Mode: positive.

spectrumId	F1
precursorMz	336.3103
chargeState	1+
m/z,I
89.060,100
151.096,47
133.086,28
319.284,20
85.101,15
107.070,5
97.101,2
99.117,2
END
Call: [M+NH4]+ of C18H38O4; probably Triethylene Glycol Monododecyl Ether, CCCCCCCCCCCCOCCOCCOCCO or a near isomer. Estimated probability 0.72. It comes off at 397 s.
Peaks:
m/z 319.284 C18H39O4+ loss of NH3
m/z 151.096 C6H15O4+ loss of C12H27N
m/z 107.070 C4H11O3+
m/z 85.101 C6H13+
Chance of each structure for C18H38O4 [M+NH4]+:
Triethylene Glycol Monododecyl Ether, CCCCCCCCCCCCOCCOCCOCCO, p=0.72
2-[2-[2-(10-methylundecoxy)ethoxy]ethoxy]ethanol, CC(C)CCCCCCCCCOCCOCCOCCO, p=0.06
2-[2-[2-(3-methylundecoxy)ethoxy]ethoxy]ethanol, CCCCCCCCC(C)CCOCCOCCOCCO, p=0.05
2-[2-[2-(9-methylundecoxy)ethoxy]ethoxy]ethanol, CCC(C)CCCCCCCCOCCOCCOCCO, p=0.04
2-[2-[2-(5-methylundecoxy)ethoxy]ethoxy]ethanol, CCCCCCC(C)CCCCOCCOCCOCCO, p=0.03
not listed, p=0.10

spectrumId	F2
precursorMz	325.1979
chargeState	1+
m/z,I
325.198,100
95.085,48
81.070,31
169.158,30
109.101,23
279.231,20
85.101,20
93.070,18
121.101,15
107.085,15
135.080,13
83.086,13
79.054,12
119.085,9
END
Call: Ion C16H30NaO5+, likely [M+Na]+ of C16H30O5; structure open. Another ion of the same compound would help confirm this. Estimated probability 0.87. It comes off at 403 s.
Peaks:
m/z 325.198 C16H30NaO5+ (precursor)
m/z 169.158 C11H21O+ loss of C5H9NaO4
m/z 135.080 C9H11O+ loss of C7H19NaO4
m/z 121.101 C9H13+
m/z 119.085 C9H11+
m/z 109.101 C8H13+
m/z 107.085 C8H11+
m/z 95.085 C7H11+
m/z 93.070 C7H9+
m/z 85.101 C6H13+
m/z 83.086 C6H11+
m/z 81.070 C6H9+
m/z 79.054 C6H7+

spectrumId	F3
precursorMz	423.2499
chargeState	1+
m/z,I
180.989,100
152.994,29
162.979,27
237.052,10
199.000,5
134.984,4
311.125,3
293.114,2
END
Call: Tentatively dibutyl 2-dibutoxyphosphorylbutanedioate, CCCCOC(=O)CC(C(=O)OCCCC)P(=O)(OCCCC)OCCCC (C20H39O7P, [M+H]+). Estimated probability 0.63. It comes off at 404 s.
Peaks:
m/z 237.052 C8H14O6P+ loss of C12H26O
m/z 199.000 C4H8O7P+
m/z 180.989 C4H6O6P+
m/z 162.979 C4H4O5P+
m/z 152.994 C3H6O5P+
Chance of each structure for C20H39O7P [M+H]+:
dibutyl 2-dibutoxyphosphorylbutanedioate, CCCCOC(=O)CC(C(=O)OCCCC)P(=O)(OCCCC)OCCCC, p=0.63
not listed, p=0.37

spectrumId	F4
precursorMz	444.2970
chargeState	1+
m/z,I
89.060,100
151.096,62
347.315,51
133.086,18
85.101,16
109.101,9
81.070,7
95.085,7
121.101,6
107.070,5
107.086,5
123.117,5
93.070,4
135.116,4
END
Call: Tentatively 2-[2-(2-tetradecoxyethoxy)ethoxy]ethyl hydrogen sulfate, CCCCCCCCCCCCCCOCCOCCOCCOS(=O)(=O)O or a related isomer (C20H42O7S, [M+NH4]+). A better scan would help confirm this. Estimated probability 0.63. It comes off at 405 s.
Peaks:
m/z 347.315 C20H43O4+ loss of H3NO3S
m/z 151.096 C6H15O4+
m/z 133.086 C6H13O3+
m/z 123.117 C9H15+
m/z 121.101 C9H13+
m/z 109.101 C8H13+
m/z 107.086 C8H11+
m/z 107.070 C4H11O3+
m/z 95.085 C7H11+
m/z 93.070 C7H9+
m/z 89.060 C4H9O2+
m/z 85.101 C6H13+
m/z 81.070 C6H9+
Chance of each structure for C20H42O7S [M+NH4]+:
2-[2-(2-tetradecoxyethoxy)ethoxy]ethyl hydrogen sulfate, CCCCCCCCCCCCCCOCCOCCOCCOS(=O)(=O)O, p=0.63
not listed, p=0.37

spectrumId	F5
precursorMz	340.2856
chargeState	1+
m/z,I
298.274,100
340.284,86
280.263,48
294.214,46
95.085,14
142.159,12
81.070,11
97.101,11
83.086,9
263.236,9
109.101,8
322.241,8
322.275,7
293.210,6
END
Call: Ion formula probably C20H38NO3+. Estimated probability 0.79. It comes off at 405 s.
Peaks:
m/z 340.284 C20H38NO3+ (precursor)
m/z 298.274 C18H36NO2+ loss of C2H2O
m/z 280.263 C18H34NO+ loss of C2H4O2
m/z 263.236 C18H31O+ loss of C2H7NO2
m/z 142.159 C9H20N+ loss of C11H18O3
m/z 109.101 C8H13+
m/z 97.101 C7H13+
m/z 95.085 C7H11+
m/z 83.086 C6H11+
m/z 81.070 C6H9+

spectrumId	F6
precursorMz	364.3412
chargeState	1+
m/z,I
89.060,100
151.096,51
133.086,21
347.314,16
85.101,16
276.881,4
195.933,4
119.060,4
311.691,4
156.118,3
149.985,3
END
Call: Tentatively 2-[2-(2-tetradecoxyethoxy)ethoxy]ethanol, CCCCCCCCCCCCCCOCCOCCOCCO or a related isomer (C20H42O4, [M+NH4]+). Estimated probability 0.60. It comes off at 405 s.
Peaks:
m/z 151.096 C6H15O4+
m/z 85.101 C6H13+
Chance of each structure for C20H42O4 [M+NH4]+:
2-[2-(2-tetradecoxyethoxy)ethoxy]ethanol, CCCCCCCCCCCCCCOCCOCCOCCO, p=0.60
not listed, p=0.40

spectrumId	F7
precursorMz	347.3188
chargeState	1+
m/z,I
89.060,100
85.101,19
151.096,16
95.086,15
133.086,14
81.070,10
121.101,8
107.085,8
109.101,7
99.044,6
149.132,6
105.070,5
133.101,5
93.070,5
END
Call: By mass alone: 133.101 C10H13+, 133.086 C6H13O3+, 121.101 C9H13+, 109.101 C8H13+, 107.085 C8H11+, 105.070 C8H9+, 99.044 C5H7O2+, 95.086 C7H11+, 93.070 C7H9+, 89.060 C4H9O2+, 85.101 C6H13+, 81.070 C6H9+. Possible markers: 89.060 (polyethylene glycol unit). It comes off at 406 s.

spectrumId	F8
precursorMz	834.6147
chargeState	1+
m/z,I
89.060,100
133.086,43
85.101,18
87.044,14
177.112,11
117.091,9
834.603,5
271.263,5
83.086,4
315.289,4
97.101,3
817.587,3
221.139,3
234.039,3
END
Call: Tentatively CCCCCCCCCCCCCOCCOCCOCCOCCOCCOCCOCCOCCOCCOCCOCCOCCOCCOCCO or a related isomer (C41H84O15, [M+NH4]+). Estimated probability 0.51. It comes off at 406 s.
Peaks:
m/z 271.263 C17H35O2+
m/z 177.112 C8H17O4+
m/z 133.086 C6H13O3+
m/z 117.091 C6H13O2+
m/z 89.060 C4H9O2+
m/z 87.044 C4H7O2+
m/z 85.101 C6H13+
Chance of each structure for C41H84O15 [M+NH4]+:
CCCCCCCCCCCCCOCCOCCOCCOCCOCCOCCOCCOCCOCCOCCOCCOCCOCCOCCO, p=0.37
CC(C)CCCCCCCCCCOCCOCCOCCOCCOCCOCCOCCOCCOCCOCCOCCOCCOCCOCCO, p=0.05
not listed, p=0.58

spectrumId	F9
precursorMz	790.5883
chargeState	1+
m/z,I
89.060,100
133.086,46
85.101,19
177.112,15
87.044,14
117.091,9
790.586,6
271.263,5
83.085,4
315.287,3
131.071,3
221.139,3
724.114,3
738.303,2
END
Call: Ion C39H84NO14+, likely [M+NH4]+ of C39H80O14; structure open. Estimated probability 0.84. It comes off at 408 s.
Peaks:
m/z 790.586 C39H84NO14+ (precursor)
m/z 271.263 C17H35O2+
m/z 177.112 C8H17O4+
m/z 133.086 C6H13O3+
m/z 117.091 C6H13O2+
m/z 89.060 C4H9O2+
m/z 87.044 C4H7O2+
m/z 85.101 C6H13+
m/z 83.085 C6H11+
Chance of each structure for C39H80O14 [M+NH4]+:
CCCCCCCCCCCCCOCCOCCOCCOCCOCCOCCOCCOCCOCCOCCOCCOCCOCCO, p=0.45
CC(C)CCCCCCCCCCOCCOCCOCCOCCOCCOCCOCCOCCOCCOCCOCCOCCOCCO, p=0.05
not listed, p=0.50

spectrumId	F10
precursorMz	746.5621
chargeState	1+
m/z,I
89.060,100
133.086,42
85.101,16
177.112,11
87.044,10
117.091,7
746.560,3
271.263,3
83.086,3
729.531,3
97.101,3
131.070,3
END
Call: Tentatively CCCCCCCCCCCCCOCCOCCOCCOCCOCCOCCOCCOCCOCCOCCOCCOCCO or a related isomer (C37H76O13, [M+NH4]+). Estimated probability 0.51. It comes off at 408 s.
Peaks:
m/z 746.560 C37H80NO13+ (precursor)
m/z 177.112 C8H17O4+
m/z 133.086 C6H13O3+
m/z 117.091 C6H13O2+
m/z 89.060 C4H9O2+
m/z 87.044 C4H7O2+
m/z 85.101 C6H13+
Chance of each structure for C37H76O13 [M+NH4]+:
CCCCCCCCCCCCCOCCOCCOCCOCCOCCOCCOCCOCCOCCOCCOCCOCCO, p=0.37
CC(C)CCCCCCCCCCOCCOCCOCCOCCOCCOCCOCCOCCOCCOCCOCCOCCO, p=0.04
not listed, p=0.59

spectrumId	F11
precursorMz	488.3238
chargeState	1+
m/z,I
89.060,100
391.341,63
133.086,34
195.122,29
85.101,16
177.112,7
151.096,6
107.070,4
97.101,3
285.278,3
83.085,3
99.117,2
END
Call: [M+NH4]+ of C22H46O8S; probably CCCCCCCCCCCCCCOCCOCCOCCOCCOS(=O)(=O)O or a near isomer. Estimated probability 0.74. It comes off at 408 s.
Peaks:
m/z 391.341 C22H47O5+ loss of H3NO3S
m/z 195.122 C8H19O5+
m/z 177.112 C8H17O4+
m/z 151.096 C6H15O4+
m/z 133.086 C6H13O3+
m/z 107.070 C4H11O3+
m/z 89.060 C4H9O2+
m/z 85.101 C6H13+
Chance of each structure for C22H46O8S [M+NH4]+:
CCCCCCCCCCCCCCOCCOCCOCCOCCOS(=O)(=O)O, p=0.74
not listed, p=0.26

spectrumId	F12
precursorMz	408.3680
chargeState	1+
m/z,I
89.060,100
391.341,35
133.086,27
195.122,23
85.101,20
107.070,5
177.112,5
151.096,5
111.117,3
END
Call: Tentatively 2-[2-[2-(2-tetradecoxyethoxy)ethoxy]ethoxy]ethanol, CCCCCCCCCCCCCCOCCOCCOCCOCCO or a related isomer (C22H46O5, [M+NH4]+). Estimated probability 0.68. It comes off at 409 s.
Peaks:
m/z 391.341 C22H47O5+ loss of NH3
m/z 195.122 C8H19O5+
m/z 151.096 C6H15O4+
m/z 107.070 C4H11O3+
m/z 85.101 C6H13+
Chance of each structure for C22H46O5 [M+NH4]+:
2-[2-[2-(2-tetradecoxyethoxy)ethoxy]ethoxy]ethanol, CCCCCCCCCCCCCCOCCOCCOCCOCCO, p=0.68
not listed, p=0.32

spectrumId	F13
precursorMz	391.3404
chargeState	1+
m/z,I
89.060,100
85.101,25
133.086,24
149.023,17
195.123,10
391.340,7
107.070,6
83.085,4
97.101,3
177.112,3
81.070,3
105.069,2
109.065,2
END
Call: Tentatively 2-[2-[2-(2-tetradecoxyethoxy)ethoxy]ethoxy]ethanol, CCCCCCCCCCCCCCOCCOCCOCCOCCO or a related isomer (C22H46O5, [M+H]+). Likely class: Organooxygen compounds. Estimated probability 0.70. It comes off at 409 s.
Peaks:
m/z 391.340 C22H47O5+ (precursor)
m/z 195.123 C8H19O5+ loss of C14H28
m/z 107.070 C4H11O3+
m/z 85.101 C6H13+
m/z 83.085 C6H11+
Chance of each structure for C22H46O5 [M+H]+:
2-[2-[2-(2-tetradecoxyethoxy)ethoxy]ethoxy]ethanol, CCCCCCCCCCCCCCOCCOCCOCCOCCO, p=0.70
not listed, p=0.30

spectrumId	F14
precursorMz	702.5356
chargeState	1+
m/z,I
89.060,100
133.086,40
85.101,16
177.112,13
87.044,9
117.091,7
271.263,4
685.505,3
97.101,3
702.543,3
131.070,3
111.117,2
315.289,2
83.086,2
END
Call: Ion C35H76NO12+, likely [M+NH4]+ of C35H72O12; structure open. Estimated probability 0.80. It comes off at 410 s.
Peaks:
m/z 702.543 C35H76NO12+ (precursor)
m/z 177.112 C8H17O4+
m/z 133.086 C6H13O3+
m/z 117.091 C6H13O2+
m/z 89.060 C4H9O2+
m/z 87.044 C4H7O2+
m/z 85.101 C6H13+
Chance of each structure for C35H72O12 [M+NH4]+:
CCCCCCCCCCCCCOCCOCCOCCOCCOCCOCCOCCOCCOCCOCCOCCO, p=0.47
CC(C)CCCCCCCCCCOCCOCCOCCOCCOCCOCCOCCOCCOCCOCCOCCO, p=0.04
not listed, p=0.49

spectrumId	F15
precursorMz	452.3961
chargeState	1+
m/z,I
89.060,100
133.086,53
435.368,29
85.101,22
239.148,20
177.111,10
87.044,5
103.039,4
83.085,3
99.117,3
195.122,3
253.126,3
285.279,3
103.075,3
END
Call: By mass alone: 133.086 C6H13O3+, 89.060 C4H9O2+, 87.044 C4H7O2+, 85.101 C6H13+. Possible markers: 133.086 (polyethylene glycol unit), 89.060 (polyethylene glycol unit). It comes off at 410 s.

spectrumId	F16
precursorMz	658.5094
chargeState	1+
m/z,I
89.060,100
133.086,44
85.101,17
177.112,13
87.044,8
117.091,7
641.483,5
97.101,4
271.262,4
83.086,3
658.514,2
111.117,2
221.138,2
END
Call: Tentatively C13-Alcohol-10-ethoxylate, CCCCCCCCCCCCCOCCOCCOCCOCCOCCOCCOCCOCCOCCOCCO or a related isomer (C33H68O11, [M+NH4]+). Estimated probability 0.52. It comes off at 412 s.
Peaks:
m/z 658.514 C33H72NO11+ (precursor)
m/z 641.483 C33H69O11+ loss of NH3
m/z 177.112 C8H17O4+
m/z 133.086 C6H13O3+
m/z 117.091 C6H13O2+
m/z 97.101 C7H13+
m/z 89.060 C4H9O2+
m/z 87.044 C4H7O2+
m/z 85.101 C6H13+
Chance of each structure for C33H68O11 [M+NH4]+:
C13-Alcohol-10-ethoxylate, CCCCCCCCCCCCCOCCOCCOCCOCCOCCOCCOCCOCCOCCOCCO, p=0.41
CC(C)CCCCCCCCCCOCCOCCOCCOCCOCCOCCOCCOCCOCCOCCO, p=0.05
not listed, p=0.54

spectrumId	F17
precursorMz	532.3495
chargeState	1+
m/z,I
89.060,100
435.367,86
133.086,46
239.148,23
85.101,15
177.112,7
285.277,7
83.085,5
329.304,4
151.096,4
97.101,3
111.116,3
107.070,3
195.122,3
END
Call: [M+NH4]+ of C24H50O9S; probably CCCCCCCCCCCCCCOCCOCCOCCOCCOCCOS(=O)(=O)O or a near isomer. Estimated probability 0.70. It comes off at 412 s.
Peaks:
m/z 435.367 C24H51O6+ loss of H3NO3S
m/z 329.304 C20H41O3+
m/z 239.148 C10H23O6+
m/z 177.112 C8H17O4+
m/z 133.086 C6H13O3+
m/z 89.060 C4H9O2+
m/z 85.101 C6H13+
m/z 83.085 C6H11+
Chance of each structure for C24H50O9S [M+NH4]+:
CCCCCCCCCCCCCCOCCOCCOCCOCCOCCOS(=O)(=O)O, p=0.70
not listed, p=0.30

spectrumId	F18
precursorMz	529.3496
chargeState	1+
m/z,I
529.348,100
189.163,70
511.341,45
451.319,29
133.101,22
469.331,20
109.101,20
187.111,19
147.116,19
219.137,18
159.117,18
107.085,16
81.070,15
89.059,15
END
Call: Ion formula probably C30H50NaO6+. A better scan would help confirm this. Estimated probability 0.84. It comes off at 413 s.
Peaks:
m/z 529.348 C30H50NaO6+ (precursor)
m/z 469.331 C30H45O4+ loss of H5NaO2
m/z 451.319 C30H43O3+ loss of H7NaO3
m/z 219.137 C14H19O2+
m/z 189.163 C14H21+
m/z 187.111 C13H15O+
m/z 159.117 C12H15+
m/z 147.116 C11H15+
m/z 133.101 C10H13+
m/z 109.101 C8H13+
m/z 107.085 C8H11+
m/z 81.070 C6H9+

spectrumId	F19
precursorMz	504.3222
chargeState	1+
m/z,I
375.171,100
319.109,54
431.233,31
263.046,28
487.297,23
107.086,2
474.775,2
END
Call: Tentatively CC(C)(C)c1cc2c(c(C(C)(C)C)c1)OP(=O)(O)Oc1c(cc(C(C)(C)C)cc1C(C)(C)C)C2 (C29H43O4P, [M+NH4]+). Estimated probability 0.63. It comes off at 413 s.
Peaks:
m/z 487.297 C29H44O4P+ loss of NH3
m/z 431.233 C25H36O4P+ loss of C4H11N
m/z 375.171 C21H28O4P+ loss of C8H19N
m/z 319.109 C17H20O4P+ loss of C12H27N
m/z 263.046 C13H12O4P+
Chance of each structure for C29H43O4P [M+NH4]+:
CC(C)(C)c1cc2c(c(C(C)(C)C)c1)OP(=O)(O)Oc1c(cc(C(C)(C)C)cc1C(C)(C)C)C2, p=0.63
not listed, p=0.37

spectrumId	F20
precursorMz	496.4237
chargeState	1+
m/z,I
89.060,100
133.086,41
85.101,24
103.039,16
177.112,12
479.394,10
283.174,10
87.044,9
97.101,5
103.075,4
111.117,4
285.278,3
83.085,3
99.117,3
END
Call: By mass alone: 133.086 C6H13O3+, 103.039 C4H7O3+, 97.101 C7H13+, 89.060 C4H9O2+, 87.044 C4H7O2+, 85.101 C6H13+. Possible markers: 133.086 (polyethylene glycol unit), 89.060 (polyethylene glycol unit). It comes off at 414 s.

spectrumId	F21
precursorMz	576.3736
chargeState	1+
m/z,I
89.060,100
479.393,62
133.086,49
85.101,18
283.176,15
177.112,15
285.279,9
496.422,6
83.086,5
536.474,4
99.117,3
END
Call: Ion formula probably C29H54NO10+. It comes off at 415 s.
Peaks:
m/z 285.279 C18H37O2+
m/z 177.112 C8H17O4+
m/z 133.086 C6H13O3+
m/z 89.060 C4H9O2+
m/z 85.101 C6H13+
m/z 83.086 C6H11+

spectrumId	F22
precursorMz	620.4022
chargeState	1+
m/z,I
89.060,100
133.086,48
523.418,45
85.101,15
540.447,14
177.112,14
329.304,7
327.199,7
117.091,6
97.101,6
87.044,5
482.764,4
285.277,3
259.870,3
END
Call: [M+NH4]+ of C28H58O11S; probably CCCCCCCCCCCCCCOCCOCCOCCOCCOCCOCCOCCOS(=O)(=O)O or a near isomer. Estimated probability 0.72. It comes off at 416 s.
Peaks:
m/z 523.418 C28H59O8+ loss of H3NO3S
m/z 329.304 C20H41O3+
m/z 327.199 C18H31O3S+
m/z 177.112 C8H17O4+
m/z 133.086 C6H13O3+
m/z 117.091 C6H13O2+
m/z 97.101 C7H13+
m/z 89.060 C4H9O2+
m/z 87.044 C4H7O2+
m/z 85.101 C6H13+
Chance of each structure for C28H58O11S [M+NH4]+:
CCCCCCCCCCCCCCOCCOCCOCCOCCOCCOCCOCCOS(=O)(=O)O, p=0.72
not listed, p=0.28

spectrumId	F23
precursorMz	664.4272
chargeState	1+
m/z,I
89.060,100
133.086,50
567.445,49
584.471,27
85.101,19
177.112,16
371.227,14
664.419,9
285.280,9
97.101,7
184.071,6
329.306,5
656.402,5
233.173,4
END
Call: Tentatively CCCCCCCCCCCCCCOCCOCCOCCOCCOCCOCCOCCOCCOS(=O)(=O)O or a related isomer (C30H62O12S, [M+NH4]+). Estimated probability 0.69. It comes off at 418 s.
Peaks:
m/z 567.445 C30H63O9+ loss of H3NO3S
m/z 371.227 C16H35O9+
m/z 177.112 C8H17O4+
m/z 133.086 C6H13O3+
m/z 97.101 C7H13+
m/z 89.060 C4H9O2+
m/z 85.101 C6H13+
Chance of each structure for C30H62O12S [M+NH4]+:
CCCCCCCCCCCCCCOCCOCCOCCOCCOCCOCCOCCOCCOS(=O)(=O)O, p=0.69
not listed, p=0.31

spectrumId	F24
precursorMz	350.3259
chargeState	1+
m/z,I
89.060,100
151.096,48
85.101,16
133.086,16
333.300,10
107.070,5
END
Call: Tentatively 2-[2-(2-tridecoxyethoxy)ethoxy]ethanol, CCCCCCCCCCCCCOCCOCCOCCO or a related isomer (C19H40O4, [M+NH4]+). Likely class: Organooxygen compounds. Estimated probability 0.56. It comes off at 419 s.
Peaks:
m/z 333.300 C19H41O4+ loss of NH3
m/z 151.096 C6H15O4+ loss of C13H29N
m/z 107.070 C4H11O3+
m/z 85.101 C6H13+
Chance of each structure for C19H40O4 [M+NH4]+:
2-[2-(2-tridecoxyethoxy)ethoxy]ethanol, CCCCCCCCCCCCCOCCOCCOCCO, p=0.56
2-[2-[2-(11-methyldodecoxy)ethoxy]ethoxy]ethanol, CC(C)CCCCCCCCCCOCCOCCOCCO, p=0.07
not listed, p=0.37

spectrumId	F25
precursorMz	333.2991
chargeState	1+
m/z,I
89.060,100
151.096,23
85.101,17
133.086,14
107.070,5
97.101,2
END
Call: Tentatively 2-[2-(2-tridecoxyethoxy)ethoxy]ethanol, CCCCCCCCCCCCCOCCOCCOCCO or a related isomer (C19H40O4, [M+H]+). Likely class: Organooxygen compounds. Estimated probability 0.62. It comes off at 419 s.
Peaks:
m/z 151.096 C6H15O4+ loss of C13H26
m/z 107.070 C4H11O3+
m/z 85.101 C6H13+
Chance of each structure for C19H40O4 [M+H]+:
2-[2-(2-tridecoxyethoxy)ethoxy]ethanol, CCCCCCCCCCCCCOCCOCCOCCO, p=0.62
2-[2-[2-(11-methyldodecoxy)ethoxy]ethoxy]ethanol, CC(C)CCCCCCCCCCOCCOCCOCCO, p=0.04
not listed, p=0.34

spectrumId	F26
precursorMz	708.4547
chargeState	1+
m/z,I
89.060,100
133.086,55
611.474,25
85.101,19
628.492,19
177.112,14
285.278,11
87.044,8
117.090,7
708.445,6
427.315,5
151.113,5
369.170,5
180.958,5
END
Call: Tentatively CCCCCCCCCCCCCCOCCOCCOCCOCCOCCOCCOCCOCCOCCOS(=O)(=O)O or a related isomer (C32H66O13S, [M+NH4]+). Estimated probability 0.57. It comes off at 419 s.
Peaks:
m/z 611.474 C32H67O10+ loss of H3NO3S
m/z 285.278 C18H37O2+
m/z 177.112 C8H17O4+
m/z 133.086 C6H13O3+
m/z 117.090 C6H13O2+
m/z 89.060 C4H9O2+
m/z 87.044 C4H7O2+
m/z 85.101 C6H13+
Chance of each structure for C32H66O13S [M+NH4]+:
CCCCCCCCCCCCCCOCCOCCOCCOCCOCCOCCOCCOCCOCCOS(=O)(=O)O, p=0.57
not listed, p=0.43

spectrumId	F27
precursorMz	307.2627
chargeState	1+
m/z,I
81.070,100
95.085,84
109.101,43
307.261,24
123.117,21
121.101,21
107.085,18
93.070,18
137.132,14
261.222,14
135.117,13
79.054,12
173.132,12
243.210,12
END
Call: Ion C20H35O2+, likely [M+H]+ of C20H34O2; structure open. Likely class: Fatty Acyls. Estimated probability 0.97. It comes off at 421 s.
Peaks:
m/z 307.261 C20H35O2+ (precursor)
m/z 261.222 C18H29O+ loss of C2H6O
m/z 243.210 C18H27+ loss of C2H8O2
m/z 137.132 C10H17+ loss of C10H18O2
m/z 135.117 C10H15+ loss of C10H20O2
m/z 123.117 C9H15+ loss of C11H20O2
m/z 121.101 C9H13+ loss of C11H22O2
m/z 109.101 C8H13+ loss of C12H22O2
m/z 107.085 C8H11+
m/z 95.085 C7H11+
m/z 93.070 C7H9+
m/z 81.070 C6H9+
m/z 79.054 C6H7+

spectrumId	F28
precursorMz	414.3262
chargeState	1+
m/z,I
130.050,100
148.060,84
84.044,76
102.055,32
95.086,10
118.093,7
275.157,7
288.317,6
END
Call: By mass alone: 148.060 C5H10NO4+, 130.050 C5H8NO3+, 102.055 C4H8NO2+, 95.086 C7H11+, 84.044 C4H6NO+. Possible markers: 84.044 (glutamate or glutamine fragment). It comes off at 422 s.

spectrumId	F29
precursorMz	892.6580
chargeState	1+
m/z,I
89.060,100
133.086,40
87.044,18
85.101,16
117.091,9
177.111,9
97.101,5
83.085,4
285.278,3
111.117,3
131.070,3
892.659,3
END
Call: Tentatively CCCCCCCCCCCCCCOCCOCCOCCOCCOCCOCCOCCOCCOCCOCCOCCOCCOCCOCCOCCO or a related isomer (C44H90O16, [M+NH4]+). Estimated probability 0.52. It comes off at 423 s.
Peaks:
m/z 892.659 C44H94NO16+ (precursor)
m/z 177.111 C8H17O4+
m/z 133.086 C6H13O3+
m/z 117.091 C6H13O2+
m/z 97.101 C7H13+
m/z 89.060 C4H9O2+
m/z 87.044 C4H7O2+
m/z 85.101 C6H13+
m/z 83.085 C6H11+
Chance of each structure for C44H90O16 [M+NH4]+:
CCCCCCCCCCCCCCOCCOCCOCCOCCOCCOCCOCCOCCOCCOCCOCCOCCOCCOCCOCCO, p=0.33
not listed, p=0.67

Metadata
Study organism: Homo sapiens
MS platform: Q Exactive
Study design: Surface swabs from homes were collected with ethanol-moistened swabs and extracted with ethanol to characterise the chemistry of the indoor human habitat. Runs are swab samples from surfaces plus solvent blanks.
Extract: ethanol
Material: surface swab
Setting: house
Project: Homechem LCMS data
Accession: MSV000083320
